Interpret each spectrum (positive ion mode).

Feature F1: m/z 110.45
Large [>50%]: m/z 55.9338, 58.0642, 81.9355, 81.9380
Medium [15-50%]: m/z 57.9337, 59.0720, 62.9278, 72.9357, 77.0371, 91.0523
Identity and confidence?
Unassigned. Retention time: 1310 s.

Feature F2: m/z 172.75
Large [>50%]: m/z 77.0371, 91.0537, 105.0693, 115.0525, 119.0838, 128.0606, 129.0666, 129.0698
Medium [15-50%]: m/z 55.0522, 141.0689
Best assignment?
No confident match or formula. Retention time: 1310 s.

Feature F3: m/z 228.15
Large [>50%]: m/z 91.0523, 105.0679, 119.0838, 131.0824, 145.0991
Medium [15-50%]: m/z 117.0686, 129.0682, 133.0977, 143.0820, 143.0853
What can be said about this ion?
No confident match or formula. Retention time: 1310 s.

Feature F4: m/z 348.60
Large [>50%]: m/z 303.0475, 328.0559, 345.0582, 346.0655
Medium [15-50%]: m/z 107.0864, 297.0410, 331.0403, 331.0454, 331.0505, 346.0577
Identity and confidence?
Not annotated. Retention time: 1310 s.

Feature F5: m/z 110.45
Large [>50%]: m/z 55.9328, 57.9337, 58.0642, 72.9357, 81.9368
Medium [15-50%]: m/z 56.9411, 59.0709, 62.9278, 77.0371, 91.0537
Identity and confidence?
Unknown. Retention time: 1311 s.

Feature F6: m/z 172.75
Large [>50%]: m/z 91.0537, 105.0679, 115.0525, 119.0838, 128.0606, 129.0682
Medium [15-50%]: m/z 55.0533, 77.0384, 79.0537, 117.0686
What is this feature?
Unknown. Retention time: 1311 s.

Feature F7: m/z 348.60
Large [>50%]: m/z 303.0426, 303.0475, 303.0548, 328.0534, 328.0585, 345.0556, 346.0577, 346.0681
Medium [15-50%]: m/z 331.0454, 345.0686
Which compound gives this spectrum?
Unassigned. Retention time: 1311 s.

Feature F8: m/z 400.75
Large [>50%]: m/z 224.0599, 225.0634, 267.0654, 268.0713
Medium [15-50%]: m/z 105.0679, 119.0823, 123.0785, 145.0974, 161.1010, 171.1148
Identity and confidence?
Unassigned. Retention time: 1311 s.

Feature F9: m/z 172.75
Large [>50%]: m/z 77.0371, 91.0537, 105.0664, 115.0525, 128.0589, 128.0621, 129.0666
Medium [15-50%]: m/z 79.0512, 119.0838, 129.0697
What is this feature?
Unknown. Retention time: 1311 s.

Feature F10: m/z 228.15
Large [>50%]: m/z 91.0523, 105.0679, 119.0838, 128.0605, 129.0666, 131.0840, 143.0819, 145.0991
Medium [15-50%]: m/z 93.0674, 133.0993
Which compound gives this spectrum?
Unassigned. Retention time: 1311 s.

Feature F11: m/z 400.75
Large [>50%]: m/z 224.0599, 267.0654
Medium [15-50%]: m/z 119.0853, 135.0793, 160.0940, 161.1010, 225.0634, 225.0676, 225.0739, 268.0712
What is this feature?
Fragments with one fitting formula: 119.0853 C9H11+. Retention time: 1312 s.

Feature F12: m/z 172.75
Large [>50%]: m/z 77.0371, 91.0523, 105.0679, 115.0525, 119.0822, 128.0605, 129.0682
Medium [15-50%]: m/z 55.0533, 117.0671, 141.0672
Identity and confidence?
No confident match or formula. Retention time: 1312 s.

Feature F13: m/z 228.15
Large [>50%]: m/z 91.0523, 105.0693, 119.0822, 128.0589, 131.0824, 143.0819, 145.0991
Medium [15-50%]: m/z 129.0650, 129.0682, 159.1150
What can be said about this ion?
Unknown. Retention time: 1312 s.

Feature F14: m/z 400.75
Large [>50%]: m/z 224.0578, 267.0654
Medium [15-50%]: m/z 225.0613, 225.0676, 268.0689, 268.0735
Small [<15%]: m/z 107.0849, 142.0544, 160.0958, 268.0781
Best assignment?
Unknown. Retention time: 1312 s.

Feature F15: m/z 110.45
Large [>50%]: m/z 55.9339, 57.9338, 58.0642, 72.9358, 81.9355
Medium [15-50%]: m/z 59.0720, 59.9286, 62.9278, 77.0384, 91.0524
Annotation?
No annotation. Retention time: 1313 s.

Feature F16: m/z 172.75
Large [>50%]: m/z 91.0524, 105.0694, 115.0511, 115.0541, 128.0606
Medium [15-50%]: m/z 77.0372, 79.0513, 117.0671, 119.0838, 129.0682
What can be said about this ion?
Unassigned. Retention time: 1313 s.

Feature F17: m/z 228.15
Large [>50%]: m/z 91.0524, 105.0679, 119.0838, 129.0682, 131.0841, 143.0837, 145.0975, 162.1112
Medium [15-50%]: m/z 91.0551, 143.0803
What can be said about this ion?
Unassigned. Retention time: 1313 s.

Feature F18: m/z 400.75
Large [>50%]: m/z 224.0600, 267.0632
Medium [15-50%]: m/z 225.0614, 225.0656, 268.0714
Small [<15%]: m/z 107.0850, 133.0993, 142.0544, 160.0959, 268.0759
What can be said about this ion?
Not annotated. Retention time: 1313 s.

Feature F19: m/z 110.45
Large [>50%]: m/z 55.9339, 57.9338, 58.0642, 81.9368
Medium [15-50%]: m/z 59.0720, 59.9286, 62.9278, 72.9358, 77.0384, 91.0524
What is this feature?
Not annotated. Retention time: 1313 s.

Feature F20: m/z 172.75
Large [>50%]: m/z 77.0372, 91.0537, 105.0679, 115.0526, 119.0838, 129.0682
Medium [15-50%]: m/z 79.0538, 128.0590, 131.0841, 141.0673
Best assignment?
No annotation. Retention time: 1313 s.

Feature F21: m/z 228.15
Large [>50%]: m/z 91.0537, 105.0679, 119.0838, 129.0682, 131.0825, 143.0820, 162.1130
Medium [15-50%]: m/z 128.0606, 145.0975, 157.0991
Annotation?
Unassigned. Retention time: 1313 s.

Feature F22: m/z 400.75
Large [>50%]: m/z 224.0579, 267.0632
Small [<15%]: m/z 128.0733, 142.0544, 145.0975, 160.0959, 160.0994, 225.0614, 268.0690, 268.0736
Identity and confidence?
Not annotated. Retention time: 1314 s.

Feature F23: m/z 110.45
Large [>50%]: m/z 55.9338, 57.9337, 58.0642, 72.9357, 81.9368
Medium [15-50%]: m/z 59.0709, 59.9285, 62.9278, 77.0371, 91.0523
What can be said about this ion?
No annotation. Retention time: 1314 s.

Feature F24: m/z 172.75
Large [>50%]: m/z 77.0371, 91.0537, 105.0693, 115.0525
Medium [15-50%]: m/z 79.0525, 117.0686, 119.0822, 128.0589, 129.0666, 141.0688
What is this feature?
Unassigned. Retention time: 1314 s.

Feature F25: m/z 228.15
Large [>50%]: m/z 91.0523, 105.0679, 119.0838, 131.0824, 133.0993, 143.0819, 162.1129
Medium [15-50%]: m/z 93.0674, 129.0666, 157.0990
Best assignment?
No confident match or formula. Retention time: 1314 s.

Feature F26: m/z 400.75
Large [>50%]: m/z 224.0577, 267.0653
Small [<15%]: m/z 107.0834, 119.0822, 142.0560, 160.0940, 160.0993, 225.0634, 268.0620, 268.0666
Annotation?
Unassigned. Retention time: 1314 s.

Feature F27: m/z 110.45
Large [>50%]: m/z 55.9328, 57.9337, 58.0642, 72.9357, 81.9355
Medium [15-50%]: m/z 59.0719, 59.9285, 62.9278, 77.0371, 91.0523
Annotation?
Unassigned. Retention time: 1315 s.

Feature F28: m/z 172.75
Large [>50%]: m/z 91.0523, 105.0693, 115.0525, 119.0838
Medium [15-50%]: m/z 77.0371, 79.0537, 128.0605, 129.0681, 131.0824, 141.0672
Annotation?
Unknown. Retention time: 1315 s.

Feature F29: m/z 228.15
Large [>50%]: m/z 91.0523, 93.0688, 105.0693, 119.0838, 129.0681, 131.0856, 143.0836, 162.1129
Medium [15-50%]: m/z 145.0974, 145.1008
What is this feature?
No annotation. Retention time: 1315 s.

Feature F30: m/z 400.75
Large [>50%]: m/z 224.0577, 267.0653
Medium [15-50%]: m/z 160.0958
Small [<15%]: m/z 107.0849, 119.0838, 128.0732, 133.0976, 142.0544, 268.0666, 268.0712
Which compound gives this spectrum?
No annotation. Retention time: 1315 s.

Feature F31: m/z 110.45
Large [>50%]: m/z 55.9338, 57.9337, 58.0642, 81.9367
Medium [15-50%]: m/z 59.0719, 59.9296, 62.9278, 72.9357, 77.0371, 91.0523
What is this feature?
Unassigned. Retention time: 1315 s.

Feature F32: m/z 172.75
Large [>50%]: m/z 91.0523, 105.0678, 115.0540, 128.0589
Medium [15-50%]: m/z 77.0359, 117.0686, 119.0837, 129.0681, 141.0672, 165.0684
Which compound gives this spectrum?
Unknown. Retention time: 1316 s.

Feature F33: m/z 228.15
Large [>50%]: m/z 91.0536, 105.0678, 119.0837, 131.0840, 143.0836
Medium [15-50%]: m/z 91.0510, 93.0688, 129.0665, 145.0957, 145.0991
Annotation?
Unknown. Retention time: 1316 s.

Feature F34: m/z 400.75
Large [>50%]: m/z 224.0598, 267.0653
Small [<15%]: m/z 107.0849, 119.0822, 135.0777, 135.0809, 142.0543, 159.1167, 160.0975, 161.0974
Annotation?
Fragments with one fitting formula: 159.1167 C12H15+, 135.0809 C9H11O+. Retention time: 1316 s.

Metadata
Species named by the depositors: Water
Study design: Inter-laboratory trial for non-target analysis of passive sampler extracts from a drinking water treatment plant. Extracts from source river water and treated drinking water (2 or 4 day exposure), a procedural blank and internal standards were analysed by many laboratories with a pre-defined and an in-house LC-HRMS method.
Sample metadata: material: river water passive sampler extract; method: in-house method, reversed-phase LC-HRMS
Keywords: Network
Repository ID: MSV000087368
